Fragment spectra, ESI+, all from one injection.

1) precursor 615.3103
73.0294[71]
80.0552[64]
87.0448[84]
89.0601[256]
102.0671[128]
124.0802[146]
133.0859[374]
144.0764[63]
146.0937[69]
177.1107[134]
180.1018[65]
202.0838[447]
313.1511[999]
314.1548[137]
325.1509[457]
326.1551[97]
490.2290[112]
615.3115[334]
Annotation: Fragments: 490.2290 C26H33N3NaO5+, 202.0838 C10H13NNaO2+, 102.0671 C3H8N3O+. [M+Na]+ of C33H44N4O6; best candidate, uncertain: Urobilinogen, CCC1=C(C)C(Cc2[nH]c(Cc3[nH]c(CC4NC(=O)C(C)=C4CC)c(C)c3CCC(=O)O)c(CCC(=O)O)c2C)NC1=O. Class: Tetrapyrroles and derivatives. Confidence 0.53. Elutes at 350 s.
Ranked candidates for C33H44N4O6 [M+Na]+: 0.53 Urobilinogen, CCC1=C(C)C(Cc2[nH]c(Cc3[nH]c(CC4NC(=O)C(C)=C4CC)c(C)c3CCC(=O)O)c(CCC(=O)O)c2C)NC1=O | 0.10 CCC1=C(C)C(Cc2[nH]c(Cc3[nH]c(CC4NC(=O)C(CC)=C4C)c(C)c3CCC(=O)O)c(CCC(=O)O)c2C)NC1=O | 0.37 something else

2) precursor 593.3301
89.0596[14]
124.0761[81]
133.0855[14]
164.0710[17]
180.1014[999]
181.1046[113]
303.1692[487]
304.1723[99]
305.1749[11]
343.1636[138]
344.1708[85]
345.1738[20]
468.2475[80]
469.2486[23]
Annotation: Assigned ions: 343.1636 C19H23N2O4+, 303.1692 C17H23N2O3+, 180.1014 C10H14NO2+. [M+H]+ of C33H44N4O6; best candidate, uncertain: Urobilinogen, CCC1=C(C)C(Cc2[nH]c(Cc3[nH]c(CC4NC(=O)C(C)=C4CC)c(C)c3CCC(=O)O)c(CCC(=O)O)c2C)NC1=O. Class: Tetrapyrroles and derivatives. Confidence 0.69. Elutes at 351 s.
Ranked candidates for C33H44N4O6 [M+H]+: 0.69 Urobilinogen, CCC1=C(C)C(Cc2[nH]c(Cc3[nH]c(CC4NC(=O)C(C)=C4CC)c(C)c3CCC(=O)O)c(CCC(=O)O)c2C)NC1=O | 0.06 CCC1=C(C)C(Cc2[nH]c(Cc3[nH]c(CC4NC(=O)C(CC)=C4C)c(C)c3CCC(=O)O)c(CCC(=O)O)c2C)NC1=O | 0.25 something else

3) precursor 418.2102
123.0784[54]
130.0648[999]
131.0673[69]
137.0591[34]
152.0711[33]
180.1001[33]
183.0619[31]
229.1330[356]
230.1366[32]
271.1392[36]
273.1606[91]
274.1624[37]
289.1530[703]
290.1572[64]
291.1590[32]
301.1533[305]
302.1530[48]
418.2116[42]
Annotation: Peaks explained: 289.1530 C16H21N2O3+, 229.1330 C14H17N2O+, 130.0648 C9H8N+. Likely formula C25H27N3O3 ([M+H]+, ion C25H28N3O3+). Confidence 0.86. Elutes at 355 s.

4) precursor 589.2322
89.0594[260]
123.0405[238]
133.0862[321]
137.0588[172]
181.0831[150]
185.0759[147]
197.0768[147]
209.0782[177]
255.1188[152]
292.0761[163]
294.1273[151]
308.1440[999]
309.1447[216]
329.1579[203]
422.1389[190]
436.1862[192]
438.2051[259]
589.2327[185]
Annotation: By mass alone: 133.0862 C6H13O3+, 89.0594 C4H9O2+. Formula: undetermined. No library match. Elutes at 374 s.

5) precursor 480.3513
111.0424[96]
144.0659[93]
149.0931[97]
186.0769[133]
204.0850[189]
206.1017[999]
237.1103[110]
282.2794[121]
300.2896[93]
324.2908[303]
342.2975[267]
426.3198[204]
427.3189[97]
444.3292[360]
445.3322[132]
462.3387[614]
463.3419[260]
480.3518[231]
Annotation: Mass differences fit 3 H2O to 426.3198. Tentative composition C24H50NO8+. This scan alone may not settle the call. Elutes at 378 s.

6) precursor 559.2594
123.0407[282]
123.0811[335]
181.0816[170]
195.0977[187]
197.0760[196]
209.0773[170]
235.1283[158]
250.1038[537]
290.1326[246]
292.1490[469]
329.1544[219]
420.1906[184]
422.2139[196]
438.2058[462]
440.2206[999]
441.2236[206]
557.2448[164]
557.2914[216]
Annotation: Fragments: 292.1490 C20H19FN+, 290.1326 C20H17FN+, 250.1038 C17H13FN+, 197.0760 C14H10F+, 195.0977 C6H15N2O5+, 181.0816 C5H13N2O5+. Likely formula C33H35FN2O5 ([M+H]+, ion C33H36FN2O5+). Class: Pyrroles. Confidence 0.89. Elutes at 386 s.

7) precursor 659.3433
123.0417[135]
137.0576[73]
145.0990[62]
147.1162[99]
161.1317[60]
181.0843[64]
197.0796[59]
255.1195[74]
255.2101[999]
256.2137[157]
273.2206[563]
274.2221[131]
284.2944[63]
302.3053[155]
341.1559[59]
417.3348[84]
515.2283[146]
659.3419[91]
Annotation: Likely formula C33H54O11S ([M+H]+, ion C33H55O11S+). Confidence 0.75. Elutes at 413 s.

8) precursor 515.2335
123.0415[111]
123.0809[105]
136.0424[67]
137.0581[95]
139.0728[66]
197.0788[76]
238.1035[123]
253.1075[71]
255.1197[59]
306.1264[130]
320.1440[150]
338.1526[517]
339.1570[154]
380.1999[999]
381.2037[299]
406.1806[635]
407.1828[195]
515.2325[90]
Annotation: Likely formula C31H31FN2O4 ([M+H]+, ion C31H32FN2O4+). Confidence 0.78. Elutes at 414 s.
Ranked candidates for C31H31FN2O4 [M+H]+: 0.16 CC(C)c1c(C(=O)Nc2ccc(O)cc2)c(-c2ccccc2)c(-c2ccc(F)cc2)n1CCCCC(=O)O (in silico) | 0.84 something else

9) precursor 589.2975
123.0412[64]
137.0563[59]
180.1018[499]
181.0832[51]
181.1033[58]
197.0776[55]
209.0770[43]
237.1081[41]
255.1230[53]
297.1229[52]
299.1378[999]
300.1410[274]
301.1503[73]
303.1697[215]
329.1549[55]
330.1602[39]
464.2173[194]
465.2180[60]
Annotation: Likely formula C33H40N4O6 ([M+H]+, ion C33H41N4O6+). Class: Tetrapyrroles and derivatives. Confidence 0.80. Elutes at 423 s.
Ranked candidates for C33H40N4O6 [M+H]+: 0.22 C=CC1=C(C)C(Cc2[nH]c(Cc3[nH]c(CC4NC(=O)C(C)=C4C=C)c(C)c3CCC(=O)O)c(CCC(=O)O)c2C)NC1=O | 0.78 something else

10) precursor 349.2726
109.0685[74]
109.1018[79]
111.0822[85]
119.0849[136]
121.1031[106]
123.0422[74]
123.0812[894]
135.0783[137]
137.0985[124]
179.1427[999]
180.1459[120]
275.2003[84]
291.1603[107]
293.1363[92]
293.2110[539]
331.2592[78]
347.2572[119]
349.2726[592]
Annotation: Mass differences fit C4H8 to 293.2110. Main product ions: 293.2110 C18H29O3+, 179.1427 C12H19O+, 119.0849 C9H11+. Likely formula C22H36O3 ([M+H]+, ion C22H37O3+). Confidence 0.80. Elutes at 461 s.
Ranked candidates for C22H36O3 [M+H]+: 0.30 CCCC=Cc1oc(CCCCCCCCCCC(=O)O)c(C)c1C | 0.70 something else

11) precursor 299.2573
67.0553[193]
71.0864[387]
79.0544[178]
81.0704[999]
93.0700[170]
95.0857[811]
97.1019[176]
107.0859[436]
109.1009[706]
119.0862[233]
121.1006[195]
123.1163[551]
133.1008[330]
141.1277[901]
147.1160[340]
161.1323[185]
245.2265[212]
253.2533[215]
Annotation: Mass differences fit CH2O2 to 253.2533, 3 H2O to 245.2265. [M+H]+ of C18H34O3; best candidate, uncertain: 10-Oxooctadecanoic acid, CCCCCCCCC(=O)CCCCCCCCC(=O)O. Class: Fatty Acyls. Confidence 0.65. Elutes at 466 s.
Ranked candidates for C18H34O3 [M+H]+: 0.65 10-Oxooctadecanoic acid, CCCCCCCCC(=O)CCCCCCCCC(=O)O | 0.35 something else

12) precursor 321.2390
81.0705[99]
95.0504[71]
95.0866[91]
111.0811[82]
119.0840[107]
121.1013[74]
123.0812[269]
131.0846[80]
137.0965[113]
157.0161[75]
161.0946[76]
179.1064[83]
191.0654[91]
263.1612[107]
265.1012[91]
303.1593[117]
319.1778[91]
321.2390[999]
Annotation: Fragment formulas: 263.1612 C14H24NaO3+, 137.0965 C9H13O+, 131.0846 C10H11+, 111.0811 C7H11O+, 95.0866 C7H11+, 81.0705 C6H9+. Tentative composition C18H34NaO3+. Confidence 0.66. Elutes at 466 s.

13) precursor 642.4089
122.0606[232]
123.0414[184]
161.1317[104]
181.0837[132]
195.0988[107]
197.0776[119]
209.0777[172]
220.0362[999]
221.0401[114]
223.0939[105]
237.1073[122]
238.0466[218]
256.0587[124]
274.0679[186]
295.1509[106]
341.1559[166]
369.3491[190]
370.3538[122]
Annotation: By mass alone: 161.1317 C12H17+, 122.0606 C7H8NO+. Formula: undetermined. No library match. Elutes at 481 s.

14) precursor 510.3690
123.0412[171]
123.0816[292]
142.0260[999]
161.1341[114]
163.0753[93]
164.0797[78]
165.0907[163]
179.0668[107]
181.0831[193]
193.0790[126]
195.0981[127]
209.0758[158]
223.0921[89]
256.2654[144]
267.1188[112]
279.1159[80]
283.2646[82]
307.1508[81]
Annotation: Tentative composition C29H53NO4P+. This scan alone may not settle the call. Elutes at 491 s.

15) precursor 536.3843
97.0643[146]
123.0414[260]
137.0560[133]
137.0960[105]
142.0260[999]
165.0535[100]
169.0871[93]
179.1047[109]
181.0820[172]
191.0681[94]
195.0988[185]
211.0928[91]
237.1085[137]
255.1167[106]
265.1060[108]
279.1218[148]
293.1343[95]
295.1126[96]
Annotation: Formula: undetermined. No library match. Elutes at 491 s.

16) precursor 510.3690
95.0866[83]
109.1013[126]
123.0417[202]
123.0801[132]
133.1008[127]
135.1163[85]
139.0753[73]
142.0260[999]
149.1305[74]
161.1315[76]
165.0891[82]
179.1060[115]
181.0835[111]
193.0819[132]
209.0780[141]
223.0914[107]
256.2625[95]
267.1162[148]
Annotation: Tentatively CC(C)CCCC(C)C1CCC2C3CC=C4CC(OP(=O)(O)OCCN)CCC4(C)C3CCC12C or a related isomer (C29H52NO4P, [M+H]+). Confidence 0.56. Elutes at 492 s.
Ranked candidates: 0.15 CC(C)CCCC(C)C1CCC2C3CC=C4CC(OP(=O)(O)OCCN)CCC4(C)C3CCC12C as [M+H]+ | 0.05 CC(C)CCCC(C)C1CCC2C3CC=C4CC(OP5(=O)OCCO5)CCC4(C)C3CCC12C as [M+NH4]+ | 0.80 something else

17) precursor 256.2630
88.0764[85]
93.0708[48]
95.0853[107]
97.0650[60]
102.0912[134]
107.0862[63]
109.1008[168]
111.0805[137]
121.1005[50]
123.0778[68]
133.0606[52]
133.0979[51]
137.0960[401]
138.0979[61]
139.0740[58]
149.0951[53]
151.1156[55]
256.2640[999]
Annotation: Main product ions: 111.0805 C7H11O+, 109.1008 C8H13+, 102.0912 C5H12NO+. Composition C16H34NO+; not identified further. May be an in-source fragment. Elutes at 496 s.

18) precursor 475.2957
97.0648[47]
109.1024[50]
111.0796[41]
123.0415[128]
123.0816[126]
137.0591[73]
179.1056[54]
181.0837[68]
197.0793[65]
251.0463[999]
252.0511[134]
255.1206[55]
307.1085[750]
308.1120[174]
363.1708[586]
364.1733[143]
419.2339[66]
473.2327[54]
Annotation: Likely formula C28H43O4P ([M+H]+, ion C28H44O4P+). Confidence 0.87. Elutes at 500 s.
Ranked candidates for C28H43O4P [M+H]+: 0.44 bis(2,4-ditert-butylphenyl) hydrogen phosphate, CC(C)(C)c1ccc(OP(=O)(O)Oc2ccc(C(C)(C)C)cc2C(C)(C)C)c(C(C)(C)C)c1 | 0.07 bis(2,6-ditert-butylphenyl) hydrogen phosphate, CC(C)(C)c1cccc(C(C)(C)C)c1OP(=O)(O)Oc1c(C(C)(C)C)cccc1C(C)(C)C | 0.04 bis(4-tert-butylphenyl) 2-ethylhexyl phosphate, CCCCC(CC)COP(=O)(Oc1ccc(C(C)(C)C)cc1)Oc1ccc(C(C)(C)C)cc1 | 0.03 CC(C)(C)CC(C)(C)c1ccc(OP(=O)(O)Oc2ccc(C(C)(C)CC(C)(C)C)cc2)cc1 | 0.42 something else

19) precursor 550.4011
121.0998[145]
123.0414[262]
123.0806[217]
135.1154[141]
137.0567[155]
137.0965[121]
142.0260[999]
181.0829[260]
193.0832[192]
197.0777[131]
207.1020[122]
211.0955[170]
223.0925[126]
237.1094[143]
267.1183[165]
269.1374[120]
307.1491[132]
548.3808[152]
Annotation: By mass alone: 137.0965 C9H13O+. Formula: undetermined. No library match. Elutes at 508 s.

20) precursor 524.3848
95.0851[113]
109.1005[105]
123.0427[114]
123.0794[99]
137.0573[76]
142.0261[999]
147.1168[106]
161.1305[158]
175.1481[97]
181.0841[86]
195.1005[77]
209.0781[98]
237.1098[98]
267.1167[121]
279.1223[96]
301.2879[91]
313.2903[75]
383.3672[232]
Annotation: Mass differences fit C2H8NO4P to 383.3672. Tentative composition C30H55NO4P+. Confidence 0.89. Elutes at 512 s.

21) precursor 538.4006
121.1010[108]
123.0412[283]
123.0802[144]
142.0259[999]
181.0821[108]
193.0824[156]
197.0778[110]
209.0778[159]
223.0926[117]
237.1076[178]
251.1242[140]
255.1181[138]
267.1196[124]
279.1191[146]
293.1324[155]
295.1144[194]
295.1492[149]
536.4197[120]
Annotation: By mass alone: 121.1010 C9H13+. Formula: undetermined. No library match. Elutes at 517 s.

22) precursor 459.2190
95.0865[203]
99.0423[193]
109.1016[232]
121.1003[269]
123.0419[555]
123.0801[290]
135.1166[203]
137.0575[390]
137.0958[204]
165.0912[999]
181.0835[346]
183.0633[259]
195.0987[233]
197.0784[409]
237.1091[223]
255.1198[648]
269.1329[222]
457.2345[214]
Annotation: Mass differences fit C12H20O10 to 135.1166. Tentative composition C20H36NaO10+. Another ion of the same compound would help confirm this. Confidence 0.58. Elutes at 539 s.

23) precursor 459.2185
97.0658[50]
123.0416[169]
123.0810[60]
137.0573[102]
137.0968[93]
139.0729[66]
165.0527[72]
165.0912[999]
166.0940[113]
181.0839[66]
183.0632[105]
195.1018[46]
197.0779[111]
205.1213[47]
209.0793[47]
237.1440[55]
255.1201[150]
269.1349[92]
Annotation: Tentative composition C20H36NaO10+. Another ion of the same compound would help confirm this. Confidence 0.67. Elutes at 540 s.

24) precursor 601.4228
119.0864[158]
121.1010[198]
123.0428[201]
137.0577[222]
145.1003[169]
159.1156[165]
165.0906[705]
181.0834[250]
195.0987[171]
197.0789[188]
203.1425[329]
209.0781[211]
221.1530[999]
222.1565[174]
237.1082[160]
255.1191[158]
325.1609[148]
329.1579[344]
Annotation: Assigned ions: 221.1530 C14H21O2+, 203.1425 C14H19O+, 165.0906 C10H13O2+, 145.1003 C11H13+, 121.1010 C9H13+, 119.0864 C9H11+. Composition C40H57O4+; not identified further. Elutes at 542 s.

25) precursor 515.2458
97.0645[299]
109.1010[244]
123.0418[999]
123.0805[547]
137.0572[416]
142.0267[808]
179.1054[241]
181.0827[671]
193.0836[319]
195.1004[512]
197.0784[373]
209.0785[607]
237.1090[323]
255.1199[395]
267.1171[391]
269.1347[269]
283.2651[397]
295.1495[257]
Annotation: By mass alone: 109.1010 C8H13+. Formula: undetermined. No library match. Elutes at 542 s.

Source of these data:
Species named by the depositors: Homo sapiens
Instrument: maXis
Study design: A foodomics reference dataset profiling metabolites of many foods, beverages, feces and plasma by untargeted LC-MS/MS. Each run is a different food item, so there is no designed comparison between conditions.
Preparation in this study: Ethanol extraction of food, fecal and plasma samples; C18 reversed-phase UHPLC, positive polarity, Bruker maXis Impact qTOF LC-MS/MS.
Sample: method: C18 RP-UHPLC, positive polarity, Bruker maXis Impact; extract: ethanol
Dataset: CIAO C18-LC-MS/MS Positive Polarity
Accession: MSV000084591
